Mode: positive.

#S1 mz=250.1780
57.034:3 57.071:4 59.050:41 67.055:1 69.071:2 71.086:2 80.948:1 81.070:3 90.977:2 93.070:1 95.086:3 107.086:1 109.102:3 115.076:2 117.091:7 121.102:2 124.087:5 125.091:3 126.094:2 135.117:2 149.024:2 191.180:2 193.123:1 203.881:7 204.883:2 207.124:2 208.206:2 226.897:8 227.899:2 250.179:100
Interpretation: Best ion formula, uncertain: C13H25NNaO2+. Another ion of the same compound would help confirm this. tR 560 s.
Peak formulas, by exact mass: 250.179: precursor | 135.117: C10H15+ (loss of C3H10NNaO2) | 121.102: C9H13+ (loss of C4H12NNaO2) | 117.091: C6H13O2+ (loss of C7H12NNa) | 115.076: C6H11O2+ (loss of C7H14NNa) | 109.102: C8H13+ (loss of C5H12NNaO2) | 95.086: C7H11+ (loss of C6H14NNaO2) | 81.070: C6H9+ (loss of C7H16NNaO2) | 69.071: C5H9+ (loss of C8H16NNaO2) | 59.050: C3H7O+ (loss of C10H18NNaO) | 57.071: C4H9+ (loss of C9H16NNaO2) | 57.034: C3H5O+ (loss of C10H20NNaO)

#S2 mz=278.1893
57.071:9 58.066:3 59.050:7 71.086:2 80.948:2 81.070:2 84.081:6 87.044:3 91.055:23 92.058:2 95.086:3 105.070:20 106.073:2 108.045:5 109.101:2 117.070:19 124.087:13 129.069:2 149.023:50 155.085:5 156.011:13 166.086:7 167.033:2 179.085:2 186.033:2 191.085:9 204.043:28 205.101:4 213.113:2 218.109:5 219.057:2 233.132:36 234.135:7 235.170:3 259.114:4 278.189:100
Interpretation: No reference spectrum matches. Formula: undetermined. Mass differences fit C2H7N to 233.132. Low-mass fragments fit 155.085 C12H11+, 117.070 C9H9+, 105.070 C8H9+, 95.086 C7H11+, 91.055 C7H7+, 87.044 C4H7O2+, 84.081 C5H10N+, 59.050 C3H7O+, 58.066 C3H8N+, 57.071 C4H9+. Possible markers: 91.055 (benzyl or tropylium). tR 558 s.

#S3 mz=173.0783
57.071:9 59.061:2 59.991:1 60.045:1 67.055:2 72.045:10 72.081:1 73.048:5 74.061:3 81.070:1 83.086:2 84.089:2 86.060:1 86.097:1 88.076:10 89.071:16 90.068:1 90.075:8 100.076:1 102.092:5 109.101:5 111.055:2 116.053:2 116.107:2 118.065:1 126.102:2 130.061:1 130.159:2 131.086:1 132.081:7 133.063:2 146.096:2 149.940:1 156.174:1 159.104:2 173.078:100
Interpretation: Best ion formula, uncertain: C6H14NaO4+. The call may need more than this one scan. tR 559 s.

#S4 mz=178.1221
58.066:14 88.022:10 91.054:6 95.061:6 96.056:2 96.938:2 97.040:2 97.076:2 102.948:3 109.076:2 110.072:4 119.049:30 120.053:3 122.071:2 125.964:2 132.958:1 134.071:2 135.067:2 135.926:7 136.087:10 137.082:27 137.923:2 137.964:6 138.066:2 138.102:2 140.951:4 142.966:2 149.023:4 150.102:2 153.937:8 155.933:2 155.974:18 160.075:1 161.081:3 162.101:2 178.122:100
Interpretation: Ion C11H16NO+, likely [M]+ of C11H16NO; structure open. tR 559 s.

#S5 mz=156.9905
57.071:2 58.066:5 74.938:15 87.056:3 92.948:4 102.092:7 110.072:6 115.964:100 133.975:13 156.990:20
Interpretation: Likely inorganic or metal-containing ion. tR 556 s.

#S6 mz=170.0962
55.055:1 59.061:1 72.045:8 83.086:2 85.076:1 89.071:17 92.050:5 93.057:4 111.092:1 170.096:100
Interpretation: Ion formula C12H12N+; adduct and structure open. tR 559 s.

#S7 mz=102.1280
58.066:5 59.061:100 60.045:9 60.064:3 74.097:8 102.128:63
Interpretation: Ion formula C6H16N+; adduct and structure open. Some main peaks are unassigned, so the spectrum may be mixed. tR 560 s.

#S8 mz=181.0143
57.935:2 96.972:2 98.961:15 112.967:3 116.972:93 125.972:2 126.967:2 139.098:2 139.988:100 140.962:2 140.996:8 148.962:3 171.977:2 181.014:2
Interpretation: Likely inorganic or metal-containing ion. tR 556 s.

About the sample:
MS platform: Q Exactive
Preparation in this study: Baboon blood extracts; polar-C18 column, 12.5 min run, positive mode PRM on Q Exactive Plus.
Run type: standard
Method: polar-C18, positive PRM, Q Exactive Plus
Title: Massive UTEP BB Pos PRM 04192019
